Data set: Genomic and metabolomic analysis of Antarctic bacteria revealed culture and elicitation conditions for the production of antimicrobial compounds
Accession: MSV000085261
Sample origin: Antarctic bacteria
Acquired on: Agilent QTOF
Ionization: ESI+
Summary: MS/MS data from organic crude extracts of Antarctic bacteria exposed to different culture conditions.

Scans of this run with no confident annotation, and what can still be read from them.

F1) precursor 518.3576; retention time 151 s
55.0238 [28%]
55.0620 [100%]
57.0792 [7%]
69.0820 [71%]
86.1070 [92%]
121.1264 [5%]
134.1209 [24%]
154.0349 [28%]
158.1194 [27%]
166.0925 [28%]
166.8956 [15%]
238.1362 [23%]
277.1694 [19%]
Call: Ion formula probably C27H53NO6P+. This ion alone may not settle the call. Much of the strong signal is not assigned to this ion.

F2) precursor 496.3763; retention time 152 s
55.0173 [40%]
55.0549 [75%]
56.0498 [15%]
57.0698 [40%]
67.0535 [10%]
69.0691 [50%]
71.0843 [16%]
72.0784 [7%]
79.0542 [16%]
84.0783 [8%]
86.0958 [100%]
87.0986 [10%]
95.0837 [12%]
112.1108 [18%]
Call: Ion formula probably C32H50NO3+. This spectrum alone may not be enough to confirm it.
Fragment ions: m/z 55.0173 C3H3O+; m/z 55.0549 C4H7+; m/z 57.0698 C4H9+; m/z 67.0535 C5H7+; m/z 69.0691 C5H9+; m/z 71.0843 C5H11+; m/z 79.0542 C6H7+; m/z 95.0837 C7H11+

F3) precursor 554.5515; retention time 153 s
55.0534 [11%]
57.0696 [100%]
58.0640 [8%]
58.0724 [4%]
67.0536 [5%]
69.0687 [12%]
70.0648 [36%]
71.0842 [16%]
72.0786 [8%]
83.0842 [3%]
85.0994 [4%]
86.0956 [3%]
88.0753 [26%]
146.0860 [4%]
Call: Ion formula probably C35H72NO3+.
Fragment ions: m/z 55.0534 C4H7+; m/z 57.0696 C4H9+; m/z 67.0536 C5H7+; m/z 69.0687 C5H9+; m/z 71.0842 C5H11+; m/z 85.0994 C6H13+

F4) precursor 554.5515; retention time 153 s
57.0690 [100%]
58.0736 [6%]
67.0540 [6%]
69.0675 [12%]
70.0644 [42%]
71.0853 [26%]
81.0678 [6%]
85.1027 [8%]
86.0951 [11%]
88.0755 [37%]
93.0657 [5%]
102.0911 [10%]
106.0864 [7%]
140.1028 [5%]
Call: Ion formula probably C35H72NO3+.
Fragment ions: m/z 57.0690 C4H9+; m/z 67.0540 C5H7+; m/z 71.0853 C5H11+

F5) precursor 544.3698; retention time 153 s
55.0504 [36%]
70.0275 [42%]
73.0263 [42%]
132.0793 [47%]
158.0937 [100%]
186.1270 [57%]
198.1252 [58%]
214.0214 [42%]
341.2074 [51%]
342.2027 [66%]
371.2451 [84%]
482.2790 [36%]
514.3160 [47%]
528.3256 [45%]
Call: Fragments with one fitting formula: 70.0275 C3H4NO+.

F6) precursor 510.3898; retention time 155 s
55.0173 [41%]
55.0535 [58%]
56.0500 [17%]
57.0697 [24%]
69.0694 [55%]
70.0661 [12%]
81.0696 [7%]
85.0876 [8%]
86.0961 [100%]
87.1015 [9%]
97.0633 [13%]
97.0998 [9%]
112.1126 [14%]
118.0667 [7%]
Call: Fragments with one fitting formula: 112.1126 C7H14N+, 97.0998 C7H13+, 86.0961 C5H12N+, 70.0661 C4H8N+, 69.0694 C5H9+, 57.0697 C4H9+, 56.0500 C3H6N+, 55.0535 C4H7+, 55.0173 C3H3O+. Ranked ion formulas (unconfirmed): C26H57NO6P+ (score 0.38, explains 87%); C33H52NO3+ (score 0.31, explains 84%).

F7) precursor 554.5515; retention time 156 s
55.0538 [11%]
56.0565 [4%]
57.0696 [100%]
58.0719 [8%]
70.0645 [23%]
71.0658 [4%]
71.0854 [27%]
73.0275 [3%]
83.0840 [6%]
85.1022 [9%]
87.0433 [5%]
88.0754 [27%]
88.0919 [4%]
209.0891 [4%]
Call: Ion formula probably C35H72NO3+.
Fragment ions: m/z 55.0538 C4H7+; m/z 57.0696 C4H9+; m/z 71.0854 C5H11+; m/z 83.0840 C6H11+; m/z 85.1022 C6H13+; m/z 87.0433 C4H7O2+

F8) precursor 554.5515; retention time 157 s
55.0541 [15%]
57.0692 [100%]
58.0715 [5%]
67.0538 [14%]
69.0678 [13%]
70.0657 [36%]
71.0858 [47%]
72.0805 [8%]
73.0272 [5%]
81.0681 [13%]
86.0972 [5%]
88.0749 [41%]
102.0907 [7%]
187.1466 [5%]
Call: Ion formula probably C35H72NO3+.
Fragment ions: m/z 55.0541 C4H7+; m/z 57.0692 C4H9+; m/z 67.0538 C5H7+; m/z 71.0858 C5H11+; m/z 73.0272 C3H5O2+; m/z 81.0681 C6H9+; m/z 187.1466 C14H19+

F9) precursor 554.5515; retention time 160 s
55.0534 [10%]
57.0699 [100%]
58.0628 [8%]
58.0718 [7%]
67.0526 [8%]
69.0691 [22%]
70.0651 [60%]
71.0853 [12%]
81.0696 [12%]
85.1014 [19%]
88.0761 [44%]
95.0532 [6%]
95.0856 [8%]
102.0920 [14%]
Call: Ion formula probably C35H72NO3+.
Fragment ions: m/z 55.0534 C4H7+; m/z 57.0699 C4H9+; m/z 67.0526 C5H7+; m/z 69.0691 C5H9+; m/z 71.0853 C5H11+; m/z 81.0696 C6H9+; m/z 85.1014 C6H13+; m/z 95.0856 C7H11+

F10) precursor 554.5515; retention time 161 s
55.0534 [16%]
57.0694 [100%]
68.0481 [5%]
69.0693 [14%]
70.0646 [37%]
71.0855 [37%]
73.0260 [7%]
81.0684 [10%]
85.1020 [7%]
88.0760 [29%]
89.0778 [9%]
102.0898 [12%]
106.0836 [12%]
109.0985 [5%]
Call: Ion formula probably C35H72NO3+.
Fragment ions: m/z 55.0534 C4H7+; m/z 57.0694 C4H9+; m/z 69.0693 C5H9+; m/z 71.0855 C5H11+; m/z 81.0684 C6H9+; m/z 85.1020 C6H13+

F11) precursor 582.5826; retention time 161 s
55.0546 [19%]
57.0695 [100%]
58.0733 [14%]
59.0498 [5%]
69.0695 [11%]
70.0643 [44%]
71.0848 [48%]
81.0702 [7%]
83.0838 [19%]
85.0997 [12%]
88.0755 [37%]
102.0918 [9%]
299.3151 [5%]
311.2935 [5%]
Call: Ranked ion formulas (unconfirmed): C37H76NO3+ (score 0.57, explains 84%). If right, neutral C37H75NO3, [M+H]+. Under C37H76NO3+: fragment formulas: 311.2935 C20H39O2+, 102.0918 C5H12NO+, 88.0755 C4H10NO+, 85.0997 C6H13+, 83.0838 C6H11+, 81.0702 C6H9+, 71.0848 C5H11+, 70.0643 C4H8N+, 69.0695 C5H9+, 59.0498 C3H7O+, 57.0695 C4H9+, 55.0546 C4H7+.

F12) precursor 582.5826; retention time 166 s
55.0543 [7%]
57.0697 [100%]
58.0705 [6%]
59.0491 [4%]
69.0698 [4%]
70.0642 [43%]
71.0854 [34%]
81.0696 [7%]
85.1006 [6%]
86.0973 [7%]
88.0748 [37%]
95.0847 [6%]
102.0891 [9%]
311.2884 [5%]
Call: Fragments with one fitting formula: 88.0748 C4H10NO+, 86.0973 C5H12N+, 85.1006 C6H13+, 71.0854 C5H11+, 70.0642 C4H8N+, 57.0697 C4H9+, 55.0543 C4H7+. Ranked ion formulas (unconfirmed): C37H76NO3+ (score 0.40, explains 79%).

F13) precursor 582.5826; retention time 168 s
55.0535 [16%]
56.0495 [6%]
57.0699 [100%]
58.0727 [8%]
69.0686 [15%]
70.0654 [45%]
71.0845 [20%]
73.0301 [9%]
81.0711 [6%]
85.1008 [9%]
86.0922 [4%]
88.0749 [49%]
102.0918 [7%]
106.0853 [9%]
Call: Ranked ion formulas (unconfirmed): C37H76NO3+ (score 0.61, explains 81%). If right, neutral C37H75NO3, [M+H]+. Under C37H76NO3+: peaks explained: 106.0853 C4H12NO2+, 102.0918 C5H12NO+, 88.0749 C4H10NO+, 85.1008 C6H13+, 81.0711 C6H9+, 71.0845 C5H11+, 70.0654 C4H8N+, 69.0686 C5H9+, 57.0699 C4H9+, 56.0495 C3H6N+, 55.0535 C4H7+.

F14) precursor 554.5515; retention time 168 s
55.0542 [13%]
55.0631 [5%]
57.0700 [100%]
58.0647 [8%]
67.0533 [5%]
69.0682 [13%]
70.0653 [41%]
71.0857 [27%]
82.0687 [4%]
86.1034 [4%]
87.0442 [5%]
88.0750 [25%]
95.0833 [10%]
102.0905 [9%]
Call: Ion formula probably C35H72NO3+.
Fragment ions: m/z 55.0542 C4H7+; m/z 57.0700 C4H9+; m/z 67.0533 C5H7+; m/z 69.0682 C5H9+; m/z 71.0857 C5H11+; m/z 87.0442 C4H7O2+

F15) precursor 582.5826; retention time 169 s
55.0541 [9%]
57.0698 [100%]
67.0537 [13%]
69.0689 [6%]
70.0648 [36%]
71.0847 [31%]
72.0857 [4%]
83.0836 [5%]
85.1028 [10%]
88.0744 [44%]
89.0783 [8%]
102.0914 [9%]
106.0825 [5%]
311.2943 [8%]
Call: Ranked ion formulas (unconfirmed): C37H76NO3+ (score 0.60, explains 73%). If right, neutral C37H75NO3, [M+H]+. Under C37H76NO3+: main product ions: 311.2943 C20H39O2+, 102.0914 C5H12NO+, 88.0744 C4H10NO+, 71.0847 C5H11+, 70.0648 C4H8N+, 69.0689 C5H9+, 67.0537 C5H7+, 57.0698 C4H9+, 55.0541 C4H7+.
